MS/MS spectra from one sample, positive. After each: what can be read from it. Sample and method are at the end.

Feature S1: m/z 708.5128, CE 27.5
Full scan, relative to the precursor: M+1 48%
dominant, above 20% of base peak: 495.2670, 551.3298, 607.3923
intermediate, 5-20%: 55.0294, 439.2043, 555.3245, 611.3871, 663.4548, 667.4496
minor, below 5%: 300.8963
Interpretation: Losses from the precursor: C2H7N to 663.4548. Low-mass fragments fit 55.0294 C2H3N2+. Retention 11.2 min.

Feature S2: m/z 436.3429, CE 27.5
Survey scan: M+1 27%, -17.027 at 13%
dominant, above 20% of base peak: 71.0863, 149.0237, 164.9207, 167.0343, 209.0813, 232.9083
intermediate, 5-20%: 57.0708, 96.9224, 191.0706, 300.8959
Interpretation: Tentatively Diisononyl phthalate, CC(C)CCCCCCOC(=O)c1ccccc1C(=O)OCCCCCCC(C)C or a related isomer (C26H42O4, [M+NH4]+). Class: Benzene and substituted derivatives. (p = 0.68). Retention 11.2 min.
Peak formulas, by exact mass: m/z 57.0708 C4H9+; m/z 71.0863 C5H11+; m/z 149.0237 C8H5O3+; m/z 167.0343 C8H7O4+; m/z 191.0706 C11H11O3+; m/z 209.0813 C11H13O4+
Structure candidates for C26H42O4 [M+NH4]+, most likely first: 0.27 Diisononyl phthalate, CC(C)CCCCCCOC(=O)c1ccccc1C(=O)OCCCCCCC(C)C; 0.03 3-O-pentadecyl 1-O-propyl benzene-1,3-dicarboxylate, CCCCCCCCCCCCCCCOC(=O)c1cccc(C(=O)OCCC)c1; 0.03 Dinonyl phthalate, CCCCCCCCCOC(=O)c1ccccc1C(=O)OCCCCCCCCC; 0.03 Octyl decyl phthalate, CCCCCCCCCCOC(=O)c1ccccc1C(=O)OCCCCCCCC; 0.64 other

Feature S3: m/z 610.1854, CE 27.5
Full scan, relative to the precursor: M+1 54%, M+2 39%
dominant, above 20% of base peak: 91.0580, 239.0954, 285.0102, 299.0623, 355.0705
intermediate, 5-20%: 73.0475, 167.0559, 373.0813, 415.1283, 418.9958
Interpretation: Reads as siloxane background ion. (p = 0.95). Retention 11.2 min.

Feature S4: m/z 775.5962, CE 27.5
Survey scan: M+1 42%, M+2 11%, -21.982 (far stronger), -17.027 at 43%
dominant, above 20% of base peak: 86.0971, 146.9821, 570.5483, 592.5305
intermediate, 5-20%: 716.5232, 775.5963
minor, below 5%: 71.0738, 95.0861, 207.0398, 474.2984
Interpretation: Ion formula probably C42H84N2O8P+. Another ion of the same compound would help confirm this. (p = 0.75). Retention 11.2 min.
Peak formulas, by exact mass: m/z 86.0971 C5H12N+; m/z 207.0398 C9H7N2O4+; m/z 570.5483 C35H72NO4+; m/z 592.5305 C37H70NO4+ (C5H14NO4P lost); m/z 716.5232 C39H75NO8P+ (C3H9N lost); m/z 775.5963 C42H84N2O8P+ precursor

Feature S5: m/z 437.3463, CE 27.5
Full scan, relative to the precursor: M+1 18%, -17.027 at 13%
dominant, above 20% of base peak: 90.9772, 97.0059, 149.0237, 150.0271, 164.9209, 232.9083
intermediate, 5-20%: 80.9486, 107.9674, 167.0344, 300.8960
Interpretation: The ion is C26H46NO4+. What was isolated is the M+1 isotope of that ion. Retention 11.2 min.

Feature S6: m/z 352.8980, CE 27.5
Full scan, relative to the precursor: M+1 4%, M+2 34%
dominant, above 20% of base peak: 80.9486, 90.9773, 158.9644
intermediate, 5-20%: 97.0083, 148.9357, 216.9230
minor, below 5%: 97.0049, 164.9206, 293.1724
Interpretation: Reads as inorganic or metal-containing ion. (p = 0.80). Retention 11.2 min.

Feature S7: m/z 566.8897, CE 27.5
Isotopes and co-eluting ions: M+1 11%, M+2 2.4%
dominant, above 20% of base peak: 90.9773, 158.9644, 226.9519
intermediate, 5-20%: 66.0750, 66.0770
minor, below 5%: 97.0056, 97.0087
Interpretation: Reads as inorganic or metal-containing ion. (p = 0.80). Retention 11.2 min.

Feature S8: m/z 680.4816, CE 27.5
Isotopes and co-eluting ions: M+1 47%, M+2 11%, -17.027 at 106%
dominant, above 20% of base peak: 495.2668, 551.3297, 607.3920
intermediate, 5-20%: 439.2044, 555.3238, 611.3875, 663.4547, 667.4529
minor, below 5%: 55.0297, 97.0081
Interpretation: [M+NH4]+ of C42H63O4P; best candidate, uncertain: Tris(2,4-di-tert-butylphenyl)phosphate, CC(C)(C)c1ccc(OP(=O)(Oc2ccc(C(C)(C)C)cc2C(C)(C)C)Oc2ccc(C(C)(C)C)cc2C(C)(C)C)c(C(C)(C)C)c1. (p = 0.64). Retention 11.2 min.
Peak formulas, by exact mass: m/z 439.2044 C26H32O4P+; m/z 495.2668 C30H40O4P+ (C12H27N lost); m/z 551.3297 C34H48O4P+ (C8H19N lost); m/z 607.3920 C38H56O4P+ (C4H11N lost); m/z 663.4547 C42H64O4P+ (NH3 lost)
Structure candidates for C42H63O4P [M+NH4]+, most likely first: 0.64 Tris(2,4-di-tert-butylphenyl)phosphate, CC(C)(C)c1ccc(OP(=O)(Oc2ccc(C(C)(C)C)cc2C(C)(C)C)Oc2ccc(C(C)(C)C)cc2C(C)(C)C)c(C(C)(C)C)c1; 0.36 other

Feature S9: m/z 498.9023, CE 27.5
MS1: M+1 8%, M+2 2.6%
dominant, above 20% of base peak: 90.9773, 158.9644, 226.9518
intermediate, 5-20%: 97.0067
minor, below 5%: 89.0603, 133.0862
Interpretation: Reads as salt cluster ion (C7H3O10F6Na6+). (p = 0.96). Retention 11.2 min.

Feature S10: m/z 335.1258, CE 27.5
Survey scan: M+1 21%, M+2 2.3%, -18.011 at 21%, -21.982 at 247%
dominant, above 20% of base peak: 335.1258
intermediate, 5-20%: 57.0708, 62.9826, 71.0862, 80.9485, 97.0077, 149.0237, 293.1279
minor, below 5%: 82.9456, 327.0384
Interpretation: The ion is C19H20NaO4+. Another ion of the same compound would help confirm this. Retention 11.2 min.

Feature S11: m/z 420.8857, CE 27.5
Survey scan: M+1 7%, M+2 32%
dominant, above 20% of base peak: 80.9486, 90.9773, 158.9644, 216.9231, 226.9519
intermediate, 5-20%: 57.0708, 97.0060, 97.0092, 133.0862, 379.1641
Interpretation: Reads as inorganic or metal-containing ion. (p = 0.80). Retention 11.2 min.

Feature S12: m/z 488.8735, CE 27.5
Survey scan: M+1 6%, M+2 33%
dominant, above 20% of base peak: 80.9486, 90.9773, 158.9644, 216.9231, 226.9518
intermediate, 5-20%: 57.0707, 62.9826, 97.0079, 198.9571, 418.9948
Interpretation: Reads as inorganic or metal-containing ion. (p = 0.80). Retention 11.2 min.

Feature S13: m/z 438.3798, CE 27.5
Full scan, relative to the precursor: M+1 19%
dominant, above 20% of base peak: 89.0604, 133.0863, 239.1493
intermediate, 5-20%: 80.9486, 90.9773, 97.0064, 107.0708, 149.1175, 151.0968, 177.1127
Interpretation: Likely formula C23H48O6 ([M+NH4]+, ion C23H52NO6+). Class: Organooxygen compounds. (p = 0.87). Retention 11.3 min.
Peak formulas, by exact mass: m/z 107.0708 C4H11O3+; m/z 149.1175 C7H17O3+; m/z 151.0968 C6H15O4+; m/z 239.1493 C10H23O6+ (C13H29N lost)
Structure candidates for C23H48O6 [M+NH4]+, most likely first: 0.13 2-[2-[2-[2-(2-tridecoxyethoxy)ethoxy]ethoxy]ethoxy]ethanol, CCCCCCCCCCCCCOCCOCCOCCOCCOCCO; 0.08 CCCCCCCCCCCC(C)OCCOCCOCCOCCOCCO (in silico); 0.03 CCCCCCCC(CCCCC)OCCOCCOCCOCCOCCO; 0.76 other

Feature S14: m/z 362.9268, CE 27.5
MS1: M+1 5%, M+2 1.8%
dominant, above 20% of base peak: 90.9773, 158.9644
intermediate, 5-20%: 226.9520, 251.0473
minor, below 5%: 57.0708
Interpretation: Reads as salt cluster ion (C5H5O10Na6+). (p = 0.94). Retention 11.3 min.

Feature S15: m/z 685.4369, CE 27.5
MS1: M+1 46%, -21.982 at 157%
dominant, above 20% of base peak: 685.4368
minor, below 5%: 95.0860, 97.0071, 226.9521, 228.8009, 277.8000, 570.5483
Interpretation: The ion is C42H63NaO4P+. Another ion of the same compound would help confirm this. Retention 11.3 min.

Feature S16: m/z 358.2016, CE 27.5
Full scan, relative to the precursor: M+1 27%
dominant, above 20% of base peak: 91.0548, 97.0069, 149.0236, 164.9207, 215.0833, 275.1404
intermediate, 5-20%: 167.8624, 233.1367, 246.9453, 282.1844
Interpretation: Ion formula probably C21H28NO4+. The call may need more than this one scan. Retention 11.3 min.

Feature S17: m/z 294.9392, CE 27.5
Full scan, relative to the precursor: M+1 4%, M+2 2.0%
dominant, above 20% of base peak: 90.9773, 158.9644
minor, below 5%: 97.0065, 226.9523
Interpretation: Reads as inorganic or metal-containing ion. (p = 0.80). Retention 11.3 min.

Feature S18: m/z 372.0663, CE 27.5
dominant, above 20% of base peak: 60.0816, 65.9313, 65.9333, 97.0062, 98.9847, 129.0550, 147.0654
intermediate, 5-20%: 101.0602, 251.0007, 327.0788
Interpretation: Low-mass fragments fit 147.0654 C6H11O4+, 129.0550 C6H9O3+, 101.0602 C5H9O2+. The spectrum may be mixed. Retention 11.3 min.

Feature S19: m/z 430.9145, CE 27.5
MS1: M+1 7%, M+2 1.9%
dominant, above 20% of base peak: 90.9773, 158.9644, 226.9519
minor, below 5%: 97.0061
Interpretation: Reads as salt cluster ion (C6H6O12Na7+). (p = 0.84). Retention 11.3 min.

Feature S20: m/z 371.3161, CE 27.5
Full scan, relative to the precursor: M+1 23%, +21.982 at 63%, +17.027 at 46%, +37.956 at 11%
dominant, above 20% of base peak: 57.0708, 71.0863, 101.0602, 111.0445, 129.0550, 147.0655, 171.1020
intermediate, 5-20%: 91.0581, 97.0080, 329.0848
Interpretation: [M+H]+ of C22H42O4; best candidate, uncertain: Di(2-ethylhexyl) adipate, CCCCC(CC)COC(=O)CCCCC(=O)OCC(CC)CCCC. Class: Fatty Acyls. (p = 0.67). Retention 11.3 min.
Peak formulas, by exact mass: m/z 57.0708 C4H9+; m/z 71.0863 C5H11+; m/z 101.0602 C5H9O2+; m/z 111.0445 C6H7O2+; m/z 129.0550 C6H9O3+; m/z 147.0655 C6H11O4+; m/z 171.1020 C9H15O3+
Structure candidates for C22H42O4 [M+H]+, most likely first: 0.67 Di(2-ethylhexyl) adipate, CCCCC(CC)COC(=O)CCCCC(=O)OCC(CC)CCCC; 0.08 Dioctyl adipate, CCCCCCCCOC(=O)CCCCC(=O)OCCCCCCCC; 0.25 other

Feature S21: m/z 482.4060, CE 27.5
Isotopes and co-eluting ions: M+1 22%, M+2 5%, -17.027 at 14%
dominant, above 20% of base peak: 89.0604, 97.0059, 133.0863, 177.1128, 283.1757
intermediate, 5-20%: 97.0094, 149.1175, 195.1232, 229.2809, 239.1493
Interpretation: Likely formula C25H52O7 ([M+NH4]+, ion C25H56NO7+). Class: Organooxygen compounds. (p = 0.88). Retention 11.3 min.
Peak formulas, by exact mass: m/z 149.1175 C7H17O3+; m/z 195.1232 C8H19O5+; m/z 239.1493 C10H23O6+; m/z 283.1757 C12H27O7+ (C13H29N lost)
Structure candidates for C25H52O7 [M+NH4]+, most likely first: 0.27 CCCCCCCCCCCCCOCCOCCOCCOCCOCCOCCO; 0.08 CCCCCCCCCCCC(C)OCCOCCOCCOCCOCCOCCO (in silico); 0.65 other

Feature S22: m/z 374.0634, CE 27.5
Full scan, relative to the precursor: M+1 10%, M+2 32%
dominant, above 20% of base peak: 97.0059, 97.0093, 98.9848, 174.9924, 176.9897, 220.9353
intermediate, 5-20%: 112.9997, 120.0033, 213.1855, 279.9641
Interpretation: Reads as inorganic or metal-containing ion. A better scan would help confirm this. (p = 0.78). Retention 11.3 min.

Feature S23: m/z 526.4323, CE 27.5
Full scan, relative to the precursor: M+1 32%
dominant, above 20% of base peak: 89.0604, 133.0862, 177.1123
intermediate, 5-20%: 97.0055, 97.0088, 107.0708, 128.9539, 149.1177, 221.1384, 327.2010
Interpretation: Likely formula C27H56O8 ([M+NH4]+, ion C27H60NO8+). Class: Organooxygen compounds. (p = 0.90). Retention 11.3 min.
Peak formulas, by exact mass: m/z 107.0708 C4H11O3+; m/z 149.1177 C7H17O3+
Structure candidates for C27H56O8 [M+NH4]+, most likely first: 0.27 CCCCCCCCCCCCCOCCOCCOCCOCCOCCOCCOCCO; 0.07 CC(C)CCCCCCCCCCOCCOCCOCCOCCOCCOCCOCCO; 0.04 CCCCCCCCCCCC(C)OCCOCCOCCOCCOCCOCCOCCO (in silico); 0.62 other

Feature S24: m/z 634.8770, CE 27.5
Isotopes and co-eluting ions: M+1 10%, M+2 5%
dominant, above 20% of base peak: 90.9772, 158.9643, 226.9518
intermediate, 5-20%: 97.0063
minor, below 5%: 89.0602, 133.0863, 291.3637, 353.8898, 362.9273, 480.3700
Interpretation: Reads as inorganic or metal-containing ion. (p = 0.80). Retention 11.3 min.

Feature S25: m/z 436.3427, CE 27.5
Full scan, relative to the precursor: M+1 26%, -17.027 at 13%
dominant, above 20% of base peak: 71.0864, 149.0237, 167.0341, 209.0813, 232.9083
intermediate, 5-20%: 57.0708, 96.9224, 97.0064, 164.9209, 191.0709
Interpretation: Tentatively Diisononyl phthalate, CC(C)CCCCCCOC(=O)c1ccccc1C(=O)OCCCCCCC(C)C or a related isomer (C26H42O4, [M+NH4]+). Class: Benzene and substituted derivatives. (p = 0.68). Retention 11.4 min.
Peak formulas, by exact mass: m/z 57.0708 C4H9+; m/z 71.0864 C5H11+; m/z 149.0237 C8H5O3+; m/z 167.0341 C8H7O4+; m/z 191.0709 C11H11O3+; m/z 209.0813 C11H13O4+
Structure candidates for C26H42O4 [M+NH4]+, most likely first: 0.27 Diisononyl phthalate, CC(C)CCCCCCOC(=O)c1ccccc1C(=O)OCCCCCCC(C)C; 0.03 3-O-pentadecyl 1-O-propyl benzene-1,3-dicarboxylate, CCCCCCCCCCCCCCCOC(=O)c1cccc(C(=O)OCCC)c1; 0.03 Dinonyl phthalate, CCCCCCCCCOC(=O)c1ccccc1C(=O)OCCCCCCCCC; 0.03 Octyl decyl phthalate, CCCCCCCCCCOC(=O)c1ccccc1C(=O)OCCCCCCCC; 0.64 other

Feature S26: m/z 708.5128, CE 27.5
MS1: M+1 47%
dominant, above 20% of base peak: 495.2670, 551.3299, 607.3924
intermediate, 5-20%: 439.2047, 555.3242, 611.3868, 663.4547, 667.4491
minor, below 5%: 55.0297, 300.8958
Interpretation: Losses from the precursor: C2H7N to 663.4547. Candidate ion formulas, none certain: C44H71NO4P+ (score 0.34, explains 65%). Retention 11.4 min.

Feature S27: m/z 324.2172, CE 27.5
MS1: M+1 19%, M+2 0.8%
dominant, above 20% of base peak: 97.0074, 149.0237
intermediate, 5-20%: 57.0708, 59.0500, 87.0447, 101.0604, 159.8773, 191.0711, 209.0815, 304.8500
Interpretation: Likely formula C18H26O4 ([M+NH4]+, ion C18H30NO4+). Class: Benzene and substituted derivatives. (p = 0.72). Retention 11.4 min.
Peak formulas, by exact mass: m/z 57.0708 C4H9+; m/z 59.0500 C3H7O+; m/z 87.0447 C4H7O2+; m/z 101.0604 C5H9O2+; m/z 149.0237 C8H5O3+ (C10H25NO lost); m/z 209.0815 C11H13O4+ (C7H17N lost)
Structure candidates for C18H26O4 [M+NH4]+, most likely first: 0.16 2-O-heptyl 1-O-propyl benzene-1,2-dicarboxylate, CCCCCCCOC(=O)c1ccccc1C(=O)OCCC; 0.06 CCCOC(=O)c1ccccc1C(=O)OC(C(C)C)C(C)C; 0.05 4-O-heptyl 1-O-propyl benzene-1,4-dicarboxylate, CCCCCCCOC(=O)c1ccc(C(=O)OCCC)cc1; 0.03 3-O-heptyl 1-O-propyl benzene-1,3-dicarboxylate, CCCCCCCOC(=O)c1cccc(C(=O)OCCC)c1; 0.70 other

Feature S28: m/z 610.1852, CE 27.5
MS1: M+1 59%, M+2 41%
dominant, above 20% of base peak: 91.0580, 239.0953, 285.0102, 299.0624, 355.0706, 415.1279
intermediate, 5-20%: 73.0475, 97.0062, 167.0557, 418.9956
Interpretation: Reads as siloxane background ion. (p = 0.95). Retention 11.4 min.

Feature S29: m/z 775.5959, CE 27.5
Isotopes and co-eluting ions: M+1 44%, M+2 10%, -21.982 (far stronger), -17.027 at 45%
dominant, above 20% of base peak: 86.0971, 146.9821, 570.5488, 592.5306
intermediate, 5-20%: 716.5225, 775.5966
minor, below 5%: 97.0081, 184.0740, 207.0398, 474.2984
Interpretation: Ion formula probably C42H84N2O8P+. Another ion of the same compound would help confirm this. (p = 0.63). Retention 11.4 min.
Peak formulas, by exact mass: m/z 86.0971 C5H12N+; m/z 184.0740 C5H15NO4P+; m/z 207.0398 C9H7N2O4+; m/z 570.5488 C38H70N2O+•; m/z 592.5306 C37H70NO4+ (C5H14NO4P lost); m/z 716.5225 C39H75NO8P+ (C3H9N lost); m/z 775.5966 C42H84N2O8P+ precursor

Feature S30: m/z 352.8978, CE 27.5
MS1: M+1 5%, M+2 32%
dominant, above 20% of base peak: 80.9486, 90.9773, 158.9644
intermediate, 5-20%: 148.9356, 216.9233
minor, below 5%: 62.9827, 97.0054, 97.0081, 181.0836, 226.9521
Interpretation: Reads as inorganic or metal-containing ion. (p = 0.80). Retention 11.4 min.

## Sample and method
Source: Homo sapiens
Acquired on: Thermo Q Exactive Orbitrap
Preparation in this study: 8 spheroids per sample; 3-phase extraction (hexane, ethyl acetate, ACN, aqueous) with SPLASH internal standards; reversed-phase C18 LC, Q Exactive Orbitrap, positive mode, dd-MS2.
Sample metadata: material: Adipocyte spheroids; strain: TERT-hWA; time: day 6; treatment: adipogenic differentiation cocktail; method: ACN phase; reversed phase C18; positive mode; extract: ACN phase
Data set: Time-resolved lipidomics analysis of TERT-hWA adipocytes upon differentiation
